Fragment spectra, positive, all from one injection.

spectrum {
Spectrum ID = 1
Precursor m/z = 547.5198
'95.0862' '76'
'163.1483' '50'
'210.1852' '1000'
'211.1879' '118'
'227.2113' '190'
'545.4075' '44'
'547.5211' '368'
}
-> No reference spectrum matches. Ranked ion formulas (unconfirmed): C35H67N2O2+ 0.54. Assuming C35H67N2O2+: fragment formulas: 227.2113 C13H27N2O+, 210.1852 C13H24NO+, 163.1483 C12H19+, 95.0862 C7H11+. Retention 1092 s.

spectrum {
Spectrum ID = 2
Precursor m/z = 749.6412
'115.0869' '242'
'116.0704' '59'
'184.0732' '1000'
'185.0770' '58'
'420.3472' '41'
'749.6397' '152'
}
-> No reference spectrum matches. Formula: undetermined. Fragments with one fitting formula: 116.0704 C5H10NO2+, 115.0869 C5H11N2O+. Retention 1476 s.

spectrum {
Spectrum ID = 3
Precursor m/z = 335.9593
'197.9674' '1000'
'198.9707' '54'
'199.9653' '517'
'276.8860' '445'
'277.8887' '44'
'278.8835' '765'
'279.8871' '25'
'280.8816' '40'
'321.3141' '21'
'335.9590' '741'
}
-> Likely inorganic or metal-containing ion. Estimated probability 0.80. Retention 1079 s.

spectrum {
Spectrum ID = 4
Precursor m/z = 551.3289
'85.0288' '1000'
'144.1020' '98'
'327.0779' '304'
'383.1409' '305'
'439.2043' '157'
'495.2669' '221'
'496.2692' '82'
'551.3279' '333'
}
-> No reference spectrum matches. Formula: undetermined. Neutral losses: C4H8 to 495.2669. Fragments with one fitting formula: 85.0288 C4H5O2+. Retention 1088 s.

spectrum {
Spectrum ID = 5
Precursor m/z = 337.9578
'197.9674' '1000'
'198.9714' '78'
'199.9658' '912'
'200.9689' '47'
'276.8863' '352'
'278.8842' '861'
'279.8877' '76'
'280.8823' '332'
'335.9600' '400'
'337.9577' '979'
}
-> Likely inorganic or metal-containing ion. Estimated probability 0.80. Retention 1135 s.

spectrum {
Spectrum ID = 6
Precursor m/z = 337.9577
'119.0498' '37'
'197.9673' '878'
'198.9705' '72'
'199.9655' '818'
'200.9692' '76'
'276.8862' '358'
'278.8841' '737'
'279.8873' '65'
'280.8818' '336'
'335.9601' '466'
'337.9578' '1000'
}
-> Likely inorganic or metal-containing ion. Estimated probability 0.80. Retention 1267 s.

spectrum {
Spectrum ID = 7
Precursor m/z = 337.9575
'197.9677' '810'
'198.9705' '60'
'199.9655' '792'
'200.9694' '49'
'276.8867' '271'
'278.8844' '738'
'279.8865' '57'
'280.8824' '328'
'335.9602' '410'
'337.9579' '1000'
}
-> Likely inorganic or metal-containing ion. Estimated probability 0.80. Retention 1234 s.

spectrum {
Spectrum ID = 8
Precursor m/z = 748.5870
'115.0868' '197'
'116.0704' '58' = C5H10NO2+
'184.0733' '1000' = C5H15NO4P+
'185.0767' '67'
'748.5850' '138' = C41H83NO8P+ (precursor)
}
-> Best ion formula, uncertain: C41H83NO8P+. Class: Glycerophospholipids. Estimated probability 0.85. Retention 1477 s.

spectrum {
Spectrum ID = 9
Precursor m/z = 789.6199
'126.0551' '198' = C6H8NO2+
'138.0550' '292' = C7H8NO2+
'144.0660' '110' = C6H10NO3+
'168.0656' '207' = C8H10NO3+
'184.0739' '149'
'186.0760' '214' = C8H12NO4+
'204.0867' '1000' = C8H14NO5+
'205.0897' '94'
'586.5417' '157' = C35H72NO5+
'587.5460' '56'
}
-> Best ion formula, uncertain: C43H85N2O10+. Estimated probability 0.65. Retention 1098 s.
Structure candidates for C43H84N2O10 [M+H]+, most likely first: 0.17 CCCCCCCCCCCCCCCCC(O)C(=O)NC(COC1OC(CO)C(O)C(O)C1NC(C)=O)C(O)C(O)CCCCCCCCCCC(C)C (in silico); 0.83 something else

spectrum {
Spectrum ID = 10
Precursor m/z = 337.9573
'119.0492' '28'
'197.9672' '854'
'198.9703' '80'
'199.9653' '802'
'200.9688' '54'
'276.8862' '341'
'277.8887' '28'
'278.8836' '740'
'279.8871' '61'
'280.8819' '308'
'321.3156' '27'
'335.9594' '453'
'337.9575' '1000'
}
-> Likely inorganic or metal-containing ion. Estimated probability 0.80. Retention 1067 s.

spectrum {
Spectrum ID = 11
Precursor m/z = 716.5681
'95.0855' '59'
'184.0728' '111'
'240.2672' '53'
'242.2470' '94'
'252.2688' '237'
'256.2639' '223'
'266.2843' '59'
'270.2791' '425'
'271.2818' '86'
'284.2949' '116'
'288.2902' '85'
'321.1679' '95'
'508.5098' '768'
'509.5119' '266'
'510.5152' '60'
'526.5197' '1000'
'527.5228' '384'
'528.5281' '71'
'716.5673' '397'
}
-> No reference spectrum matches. Ranked ion formulas (unconfirmed): C40H78NO9+ 0.31. Retention 1087 s.

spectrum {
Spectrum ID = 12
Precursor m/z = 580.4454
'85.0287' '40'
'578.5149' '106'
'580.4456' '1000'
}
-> Best ion formula, uncertain: C34H59N3NaO3+. This ion alone may not settle the call. Retention 1060 s.

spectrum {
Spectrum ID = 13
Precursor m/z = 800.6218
'104.1067' '87' = C5H14NO+
'132.1025' '27' = C6H14NO2+
'184.0735' '239' = C5H15NO4P+
'204.0872' '31' = C8H14NO5+
'483.3558' '30'
'484.3578' '30' = C27H51NO4P+
'505.3346' '371' = C26H50O7P+
'506.3403' '96'
'800.6217' '1000' = C45H87NO8P+ (precursor)
}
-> Best ion formula, uncertain: C45H87NO8P+. A better scan would help confirm this. Estimated probability 0.73. Retention 1079 s.

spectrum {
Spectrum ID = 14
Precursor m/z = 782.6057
'126.0553' '59' = C6H8NO2+
'184.0736' '1000' = C5H15NO4P+
'185.0770' '63'
'186.0769' '57'
'204.0863' '123'
'523.5094' '52' = C34H67O3+
'782.6003' '139' = C45H85NO7P+ (precursor)
}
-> Best ion formula, uncertain: C45H85NO7P+. Class: Glycerophospholipids. Estimated probability 0.79. Retention 1469 s.

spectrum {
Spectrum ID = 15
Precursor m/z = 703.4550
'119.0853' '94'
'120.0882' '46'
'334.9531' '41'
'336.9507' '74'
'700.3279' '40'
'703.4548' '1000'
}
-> Best ion formula, uncertain: C42H64NaO7+. This ion alone may not settle the call. Retention 1126 s.

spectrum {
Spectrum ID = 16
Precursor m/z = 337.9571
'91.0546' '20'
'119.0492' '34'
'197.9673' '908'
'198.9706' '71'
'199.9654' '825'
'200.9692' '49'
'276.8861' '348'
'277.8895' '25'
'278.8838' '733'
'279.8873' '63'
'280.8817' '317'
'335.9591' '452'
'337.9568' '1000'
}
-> Likely inorganic or metal-containing ion. Estimated probability 0.80. Retention 1101 s.

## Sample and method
Sample origin: Verongula (sponge)
Study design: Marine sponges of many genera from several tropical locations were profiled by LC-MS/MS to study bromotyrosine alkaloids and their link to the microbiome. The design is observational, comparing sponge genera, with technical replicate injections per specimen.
Extract: dichloromethane-methanol (1:1)
Material: frozen sponge tissue
Method: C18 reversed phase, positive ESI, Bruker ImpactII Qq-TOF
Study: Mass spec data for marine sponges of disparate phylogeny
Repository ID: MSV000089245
